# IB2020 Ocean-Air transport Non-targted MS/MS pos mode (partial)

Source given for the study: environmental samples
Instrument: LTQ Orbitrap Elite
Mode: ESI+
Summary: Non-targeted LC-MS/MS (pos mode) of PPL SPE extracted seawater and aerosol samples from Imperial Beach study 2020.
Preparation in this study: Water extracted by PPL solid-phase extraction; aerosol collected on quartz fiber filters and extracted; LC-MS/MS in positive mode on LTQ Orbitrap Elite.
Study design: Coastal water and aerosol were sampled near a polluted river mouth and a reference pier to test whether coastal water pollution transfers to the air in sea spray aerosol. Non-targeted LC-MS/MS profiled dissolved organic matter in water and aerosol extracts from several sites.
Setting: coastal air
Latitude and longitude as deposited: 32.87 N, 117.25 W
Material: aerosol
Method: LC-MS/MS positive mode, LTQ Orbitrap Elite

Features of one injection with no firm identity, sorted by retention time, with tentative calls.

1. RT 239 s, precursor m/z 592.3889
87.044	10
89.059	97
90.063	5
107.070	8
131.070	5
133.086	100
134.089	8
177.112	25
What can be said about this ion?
Likely formula C26H54O13 ([M+NH4]+, ion C26H58NO13+).
Annotated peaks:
- 87.044 C4H7O2+
- 89.059 C4H9O2+
- 107.070 C4H11O3+
- 131.070 C6H11O3+
- 133.086 C6H13O3+
- 177.112 C8H17O4+
Candidates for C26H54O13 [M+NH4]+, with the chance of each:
- 43% CCOCCOCCOCCOCCOCCOCCOCCOCCOCCOCCOCCOCCO
- 5% OCCOCCOCCOCCOCCOCCCCOCCOCCOCCOCCOCCOCCO
- 52% other

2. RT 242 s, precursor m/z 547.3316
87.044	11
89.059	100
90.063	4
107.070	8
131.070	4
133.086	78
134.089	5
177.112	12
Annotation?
[M+H]+ of C24H50O13, probably dodecaethylene glycol, OCCOCCOCCOCCOCCOCCOCCOCCOCCOCCOCCOCCO. Likely class: Organooxygen compounds.
Annotated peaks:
- 87.044 C4H7O2+
- 89.059 C4H9O2+ from *CCOCCO
- 107.070 C4H11O3+ from *OCCOCCO
- 131.070 C6H11O3+
- 133.086 C6H13O3+ from *CCOCCOCCO
- 177.112 C8H17O4+ from *CCOCCOCCOCCO
Candidates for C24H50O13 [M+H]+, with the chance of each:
- 84% dodecaethylene glycol, OCCOCCOCCOCCOCCOCCOCCOCCOCCOCCOCCOCCO
- 16% other

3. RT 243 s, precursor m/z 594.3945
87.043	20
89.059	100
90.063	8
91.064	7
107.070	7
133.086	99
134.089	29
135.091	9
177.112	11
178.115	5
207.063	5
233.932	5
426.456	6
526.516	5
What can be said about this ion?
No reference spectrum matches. Formula: undetermined. By mass alone: 133.086 C6H13O3+, 107.070 C4H11O3+, 89.059 C4H9O2+, 87.043 C4H7O2+. Commonly read as 133.086 (polyethylene glycol unit), 89.059 (polyethylene glycol unit), though other structures fit.

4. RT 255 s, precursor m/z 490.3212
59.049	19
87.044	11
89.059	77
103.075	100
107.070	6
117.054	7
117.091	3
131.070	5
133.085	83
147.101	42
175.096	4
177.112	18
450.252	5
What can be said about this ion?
[M+NH4]+ of C21H44O11, probably COCCOCCOCCOCCOCCOCCOCCOCCOCCOCCO. Likely class: Organooxygen compounds.
Annotated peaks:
- 59.049 C3H7O+
- 87.044 C4H7O2+
- 89.059 C4H9O2+
- 103.075 C5H11O2+ from *CCOCCOC
- 107.070 C4H11O3+ from *OCCOCCO
- 117.054 C5H9O3+
- 131.070 C6H11O3+
- 133.085 C6H13O3+
- 147.101 C7H15O3+ from *CCOCCOCCOC
- 177.112 C8H17O4+
Candidates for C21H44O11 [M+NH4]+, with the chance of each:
- 75% COCCOCCOCCOCCOCCOCCOCCOCCOCCOCCO
- 25% other

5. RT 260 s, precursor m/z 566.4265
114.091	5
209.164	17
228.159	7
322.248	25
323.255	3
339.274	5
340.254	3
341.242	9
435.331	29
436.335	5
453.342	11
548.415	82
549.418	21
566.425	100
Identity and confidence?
Likely formula C30H55N5O5 ([M+H]+, ion C30H56N5O5+).
Annotated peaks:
- 114.091 C6H12NO+
- 209.164 C12H21N2O+
- 228.159 C12H22NO3+
- 322.248 C18H32N3O2+
- 339.274 C18H35N4O2+
- 341.242 C18H33N2O4+
- 435.331 C24H43N4O3+
- 453.342 C24H45N4O4+
- 548.415 C30H54N5O4+
- 566.425 C30H56N5O5+ (precursor)
Candidates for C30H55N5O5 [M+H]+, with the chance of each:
- 45% O=C1CCCCCNC(=O)CCCCCNC(=O)CCCCCNC(=O)CCCCCNC(=O)CCCCCN1
- 55% other

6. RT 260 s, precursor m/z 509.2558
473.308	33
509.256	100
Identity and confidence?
Ion formula C21H42NaO12+; adduct and structure open. This ion alone may not settle the call.

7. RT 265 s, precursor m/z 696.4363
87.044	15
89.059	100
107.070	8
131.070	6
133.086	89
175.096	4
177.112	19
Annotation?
[M+NH4]+ of C30H62O16, probably HO-PEG15-OH, OCCOCCOCCOCCOCCOCCOCCOCCOCCOCCOCCOCCOCCOCCOCCO.
Annotated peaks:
- 87.044 C4H7O2+
- 89.059 C4H9O2+ from *CCOCCO
- 107.070 C4H11O3+ from *OCCOCCO
- 131.070 C6H11O3+
- 133.086 C6H13O3+ from *CCOCCOCCO
- 177.112 C8H17O4+ from *CCOCCOCCOCCO
Candidates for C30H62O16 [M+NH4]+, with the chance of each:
- 89% HO-PEG15-OH, OCCOCCOCCOCCOCCOCCOCCOCCOCCOCCOCCOCCOCCOCCOCCO
- 11% other

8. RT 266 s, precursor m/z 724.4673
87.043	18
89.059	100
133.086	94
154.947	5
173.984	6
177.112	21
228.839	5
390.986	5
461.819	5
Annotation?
Tentative composition C32H70NO16+.
Annotated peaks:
- 87.043 C4H7O2+
- 89.059 C4H9O2+
- 133.086 C6H13O3+
- 177.112 C8H17O4+
Candidates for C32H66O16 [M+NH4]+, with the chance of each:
- 11% OCCOCCOCCOCCOCCOCCOCCOCCCCOCCOCCOCCOCCOCCOCCOCCO (in silico)
- 4% CCOCCOCCOCCOCCOCCOCCOCCOCCOCCOCCOCCOCCOCCOCCOCCO
- 85% other

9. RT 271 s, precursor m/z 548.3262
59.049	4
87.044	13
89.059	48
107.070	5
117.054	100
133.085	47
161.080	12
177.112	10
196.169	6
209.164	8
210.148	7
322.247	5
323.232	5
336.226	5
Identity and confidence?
[M+NH4]+ of C23H46O13, probably COC(=O)COCCOCCOCCOCCOCCOCCOCCOCCOCCOCCO.
Annotated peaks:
- 59.049 C3H7O+
- 87.044 C4H7O2+
- 89.059 C4H9O2+ from *CCOCCO
- 107.070 C4H11O3+
- 117.054 C5H9O3+
- 133.085 C6H13O3+ from *CCOCCOCCO
- 161.080 C7H13O4+
- 177.112 C8H17O4+ from *CCOCCOCCOCCO
- 196.169 C12H22NO+
- 210.148 C12H20NO2+
Candidates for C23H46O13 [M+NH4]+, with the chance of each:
- 72% COC(=O)COCCOCCOCCOCCOCCOCCOCCOCCOCCOCCO
- 4% O=C(O)CCOCCOCCOCCOCCOCCOCCOCCOCCOCCOCCO
- 24% other

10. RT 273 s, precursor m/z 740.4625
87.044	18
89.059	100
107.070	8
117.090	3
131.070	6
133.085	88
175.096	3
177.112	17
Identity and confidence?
[M+NH4]+ of C32H66O17, probably HO-PEG16-OH, OCCOCCOCCOCCOCCOCCOCCOCCOCCOCCOCCOCCOCCOCCOCCOCCO. Likely class: Organooxygen compounds.
Annotated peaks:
- 87.044 C4H7O2+
- 89.059 C4H9O2+ from *CCOCCO
- 107.070 C4H11O3+ from *OCCOCCO
- 131.070 C6H11O3+
- 133.085 C6H13O3+ from *CCOCCOCCO
- 177.112 C8H17O4+ from *CCOCCOCCOCCO
Candidates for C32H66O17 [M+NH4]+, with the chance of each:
- 83% HO-PEG16-OH, OCCOCCOCCOCCOCCOCCOCCOCCOCCOCCOCCOCCOCCOCCOCCOCCO
- 17% other

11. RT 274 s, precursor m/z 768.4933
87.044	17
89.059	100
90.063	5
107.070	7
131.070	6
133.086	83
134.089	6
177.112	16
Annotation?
Likely formula C34H70O17 ([M+NH4]+, ion C34H74NO17+). Likely class: Organooxygen compounds.
Annotated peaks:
- 87.044 C4H7O2+
- 89.059 C4H9O2+
- 107.070 C4H11O3+
- 131.070 C6H11O3+
- 133.086 C6H13O3+
- 177.112 C8H17O4+
Candidates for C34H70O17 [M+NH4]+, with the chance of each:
- 7% CCC(CO)(COCCOCCOCCOCCOCCOCCOCCO)COCCOCCOCCOCCOCCOCCOCCO (in silico)
- 4% CCC(COCCOCCOCCOCCO)(COCCOCCOCCOCCOCCO)COCCOCCOCCOCCOCCO (in silico)
- 89% other

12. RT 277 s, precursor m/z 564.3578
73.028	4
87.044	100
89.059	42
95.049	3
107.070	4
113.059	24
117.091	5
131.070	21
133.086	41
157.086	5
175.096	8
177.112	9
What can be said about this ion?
[M+NH4]+ of C24H50O13, probably dodecaethylene glycol, OCCOCCOCCOCCOCCOCCOCCOCCOCCOCCOCCOCCO.
Annotated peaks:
- 87.044 C4H7O2+
- 89.059 C4H9O2+ from *CCOCCO
- 113.059 C6H9O2+
- 117.091 C6H13O2+
- 131.070 C6H11O3+
- 133.086 C6H13O3+ from *CCOCCOCCO
- 157.086 C8H13O3+
- 175.096 C8H15O4+
- 177.112 C8H17O4+ from *CCOCCOCCOCCO
Candidates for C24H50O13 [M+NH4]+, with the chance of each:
- 86% dodecaethylene glycol, OCCOCCOCCOCCOCCOCCOCCOCCOCCOCCOCCOCCO
- 14% other

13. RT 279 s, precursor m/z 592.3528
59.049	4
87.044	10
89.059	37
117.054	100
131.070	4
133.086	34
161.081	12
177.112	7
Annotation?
[M+NH4]+ of C25H50O14, probably COC(=O)COCCOCCOCCOCCOCCOCCOCCOCCOCCOCCOCCO.
Annotated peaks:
- 59.049 C3H7O+
- 87.044 C4H7O2+
- 89.059 C4H9O2+ from *CCOCCO
- 117.054 C5H9O3+
- 133.086 C6H13O3+ from *CCOCCOCCO
- 161.081 C7H13O4+
- 177.112 C8H17O4+ from *CCOCCOCCOCCO
Candidates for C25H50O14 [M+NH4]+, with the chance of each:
- 74% COC(=O)COCCOCCOCCOCCOCCOCCOCCOCCOCCOCCOCCO
- 26% other

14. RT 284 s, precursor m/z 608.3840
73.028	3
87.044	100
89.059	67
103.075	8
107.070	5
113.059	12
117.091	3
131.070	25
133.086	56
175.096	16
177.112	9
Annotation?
[M+NH4]+ of C26H54O14, probably HO-PEG13-OH, OCCOCCOCCOCCOCCOCCOCCOCCOCCOCCOCCOCCOCCO.
Annotated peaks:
- 87.044 C4H7O2+
- 89.059 C4H9O2+ from *CCOCCO
- 103.075 C5H11O2+
- 107.070 C4H11O3+ from *OCCOCCO
- 113.059 C6H9O2+
- 131.070 C6H11O3+
- 133.086 C6H13O3+ from *CCOCCOCCO
- 175.096 C8H15O4+
- 177.112 C8H17O4+ from *CCOCCOCCOCCO
Candidates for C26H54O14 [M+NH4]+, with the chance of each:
- 78% HO-PEG13-OH, OCCOCCOCCOCCOCCOCCOCCOCCOCCOCCOCCOCCOCCO
- 22% other

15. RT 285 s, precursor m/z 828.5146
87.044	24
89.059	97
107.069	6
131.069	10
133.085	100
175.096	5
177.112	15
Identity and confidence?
[M+NH4]+ of C36H74O19, probably OCCOCCOCCOCCOCCOCCOCCOCCOCCOCCOCCOCCOCCOCCOCCOCCOCCOCCO. Likely class: Organooxygen compounds.
Annotated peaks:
- 87.044 C4H7O2+
- 89.059 C4H9O2+ from *CCOCCO
- 107.069 C4H11O3+ from *OCCOCCO
- 131.069 C6H11O3+
- 133.085 C6H13O3+ from *CCOCCOCCO
- 175.096 C8H15O4+
- 177.112 C8H17O4+ from *CCOCCOCCOCCO
Candidates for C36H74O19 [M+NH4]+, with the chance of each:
- 70% OCCOCCOCCOCCOCCOCCOCCOCCOCCOCCOCCOCCOCCOCCOCCOCCOCCOCCO
- 30% other

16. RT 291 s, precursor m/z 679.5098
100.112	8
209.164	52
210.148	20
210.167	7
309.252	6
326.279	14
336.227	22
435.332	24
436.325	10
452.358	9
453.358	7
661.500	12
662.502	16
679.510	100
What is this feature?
Tentatively O=C1CCCCC(=O)NCCCCCCNC(=O)CCCCC(=O)NCCCCCCNC(=O)CCCCC(=O)NCCCCCCN1 (C36H66N6O6, [M+H]+).
Annotated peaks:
- 100.112 C6H14N+
- 209.164 C12H21N2O+
- 210.148 C12H20NO2+
- 309.252 C18H33N2O2+
- 326.279 C18H36N3O2+
- 336.227 C18H30N3O3+
- 435.332 C24H43N4O3+
- 452.358 C24H46N5O3+
- 453.358 C30H47NO2+•
- 661.500 C36H65N6O5+
- 679.510 C36H67N6O6+ (precursor)
Candidates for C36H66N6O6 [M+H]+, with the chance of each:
- 57% O=C1CCCCC(=O)NCCCCCCNC(=O)CCCCC(=O)NCCCCCCNC(=O)CCCCC(=O)NCCCCCCN1
- 43% other

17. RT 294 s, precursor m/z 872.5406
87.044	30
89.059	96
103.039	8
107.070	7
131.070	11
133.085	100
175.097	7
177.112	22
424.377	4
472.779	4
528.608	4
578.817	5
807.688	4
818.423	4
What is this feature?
[M+NH4]+ of C38H78O20, probably OCCOCCOCCOCCOCCOCCOCCOCCOCCOCCOCCOCCOCCOCCOCCOCCOCCOCCOCCO. Likely class: Organooxygen compounds.
Annotated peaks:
- 87.044 C4H7O2+
- 89.059 C4H9O2+ from *CCOCCO
- 103.039 C4H7O3+
- 107.070 C4H11O3+ from *OCCOCCO
- 131.070 C6H11O3+
- 133.085 C6H13O3+ from *CCOCCOCCO
- 175.097 C8H15O4+
- 177.112 C8H17O4+ from *CCOCCOCCOCCO
Candidates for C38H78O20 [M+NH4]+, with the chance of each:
- 72% OCCOCCOCCOCCOCCOCCOCCOCCOCCOCCOCCOCCOCCOCCOCCOCCOCCOCCOCCO
- 28% other

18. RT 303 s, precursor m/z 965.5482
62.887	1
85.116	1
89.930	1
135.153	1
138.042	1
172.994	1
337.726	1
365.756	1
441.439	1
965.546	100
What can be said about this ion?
Tentative composition C42H86NaO22+. This ion alone may not settle the call.

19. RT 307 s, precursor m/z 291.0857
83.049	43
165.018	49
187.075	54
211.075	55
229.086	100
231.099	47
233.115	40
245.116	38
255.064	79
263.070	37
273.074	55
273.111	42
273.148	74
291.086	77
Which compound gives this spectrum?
Likely formula C15H14O6 ([M+H]+, ion C15H15O6+).
Annotated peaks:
- 83.049 C5H7O+
- 165.018 C8H5O4+
- 187.075 C12H11O2+
- 211.075 C14H11O2+
- 229.086 C14H13O3+
- 255.064 C15H11O4+
- 291.086 C15H15O6+ (precursor)

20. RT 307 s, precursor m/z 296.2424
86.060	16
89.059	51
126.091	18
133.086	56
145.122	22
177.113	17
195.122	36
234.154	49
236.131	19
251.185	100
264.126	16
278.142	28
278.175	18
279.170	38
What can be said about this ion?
Tentative composition C14H34NO5+.
Annotated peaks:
- 86.060 C4H8NO+
- 89.059 C4H9O2+
- 126.091 C7H12NO+
- 133.086 C6H13O3+
- 145.122 C8H17O2+
- 195.122 C8H19O5+
- 251.185 C12H27O5+

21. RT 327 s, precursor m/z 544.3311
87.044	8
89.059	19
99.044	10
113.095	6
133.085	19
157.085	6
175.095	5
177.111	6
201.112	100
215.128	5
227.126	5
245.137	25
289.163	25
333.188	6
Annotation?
Tentatively O=C(CCCCCCC(=O)OCCOCCOCCOCCO)OCCOCCOCCOCCO (C24H46O12, [M+NH4]+).
Annotated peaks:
- 87.044 C4H7O2+
- 89.059 C4H9O2+
- 99.044 C5H7O2+
- 113.095 C7H13O+
- 133.085 C6H13O3+
- 157.085 C8H13O3+
- 177.111 C8H17O4+
- 201.112 C10H17O4+
- 215.128 C11H19O4+
- 227.126 C12H19O4+
- 245.137 C12H21O5+
- 289.163 C14H25O6+
Candidates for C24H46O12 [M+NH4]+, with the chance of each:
- 59% O=C(CCCCCCC(=O)OCCOCCOCCOCCO)OCCOCCOCCOCCO
- 41% other

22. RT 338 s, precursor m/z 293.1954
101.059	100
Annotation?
Likely formula C14H28O6 ([M+H]+, ion C14H29O6+).
Annotated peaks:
- 101.059 C5H9O2+

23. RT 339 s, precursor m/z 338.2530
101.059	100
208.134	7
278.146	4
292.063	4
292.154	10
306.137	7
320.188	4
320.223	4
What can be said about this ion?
Tentative composition C16H36NO6+. This ion alone may not settle the call.
Annotated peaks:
- 101.059 C5H9O2+

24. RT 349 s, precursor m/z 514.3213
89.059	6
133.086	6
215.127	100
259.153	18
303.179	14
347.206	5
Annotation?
Likely formula C23H44O11 ([M+NH4]+, ion C23H48NO11+).
Annotated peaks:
- 89.059 C4H9O2+
- 133.086 C6H13O3+
- 215.127 C11H19O4+
- 259.153 C13H23O5+
Candidates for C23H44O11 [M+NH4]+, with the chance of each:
- 15% O=C(O)CCCCCCCC(=O)OCCOCCOCCOCCOCCOCCOCCO (in silico)
- 7% O=C(CCCCCCCC(=O)OCCOCCOCCOCCO)OCCOCCOCCO (in silico)
- 78% other

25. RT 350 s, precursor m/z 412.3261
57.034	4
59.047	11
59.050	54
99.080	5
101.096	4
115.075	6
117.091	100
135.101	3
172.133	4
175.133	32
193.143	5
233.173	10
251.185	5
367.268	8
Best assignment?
Likely formula C20H42O7 ([M+NH4]+, ion C20H46NO7+).
Annotated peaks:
- 59.050 C3H7O+
- 99.080 C6H11O+
- 115.075 C6H11O2+
- 117.091 C6H13O2+
- 175.133 C9H19O3+
- 193.143 C9H21O4+
- 251.185 C12H27O5+
- 367.268 C18H39O7+
Candidates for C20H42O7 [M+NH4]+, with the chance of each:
- 34% CCOC(C)COC(C)COC(C)COC(C)COC(C)COC(C)CO
- 25% CCOCC(C)OCC(C)OCC(C)OCC(C)OCC(C)OCC(C)O
- 41% other

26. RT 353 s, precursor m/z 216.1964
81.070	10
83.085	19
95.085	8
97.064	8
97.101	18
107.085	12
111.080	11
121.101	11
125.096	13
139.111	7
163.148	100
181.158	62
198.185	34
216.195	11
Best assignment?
Likely formula C12H25NO2 ([M+H]+, ion C12H26NO2+).
Annotated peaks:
- 81.070 C6H9+
- 83.085 C6H11+
- 95.085 C7H11+
- 97.064 C6H9O+
- 97.101 C7H13+
- 107.085 C8H11+
- 111.080 C7H11O+
- 121.101 C9H13+
- 139.111 C9H15O+
- 163.148 C12H19+
- 181.158 C12H21O+
- 198.185 C12H24NO+
- 216.195 C12H26NO2+ (precursor)
Candidates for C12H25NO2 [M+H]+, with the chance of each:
- 16% 12-hydroxydodecanamide, NC(=O)CCCCCCCCCCCO
- 4% 12-Aminododecanoic acid, NCCCCCCCCCCCC(=O)O
- 80% other

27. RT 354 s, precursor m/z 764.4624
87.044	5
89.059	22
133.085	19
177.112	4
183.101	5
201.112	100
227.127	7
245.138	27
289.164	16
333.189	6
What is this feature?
Likely formula C34H66O17 ([M+NH4]+, ion C34H70NO17+).
Annotated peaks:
- 87.044 C4H7O2+
- 89.059 C4H9O2+
- 133.085 C6H13O3+
- 183.101 C10H15O3+
- 201.112 C10H17O4+
- 227.127 C12H19O4+
- 245.138 C12H21O5+
- 289.164 C14H25O6+
- 333.189 C16H29O7+
Candidates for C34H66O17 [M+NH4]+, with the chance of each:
- 15% O=C(O)CCCCCCC(=O)OCCOCCOCCOCCOCCOCCOCCOCCOCCOCCOCCOCCOCCO (in silico)
- 85% other

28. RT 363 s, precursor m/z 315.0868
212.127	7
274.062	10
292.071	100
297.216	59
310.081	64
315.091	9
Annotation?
Tentative composition C15H17ClN2NaO2+. This ion alone may not settle the call. Some main peaks are unassigned, so the spectrum may be mixed.

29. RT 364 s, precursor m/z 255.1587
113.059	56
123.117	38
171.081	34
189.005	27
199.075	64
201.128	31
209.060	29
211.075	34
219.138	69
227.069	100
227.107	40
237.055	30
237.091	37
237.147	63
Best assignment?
Tentative composition C14H23O4+.
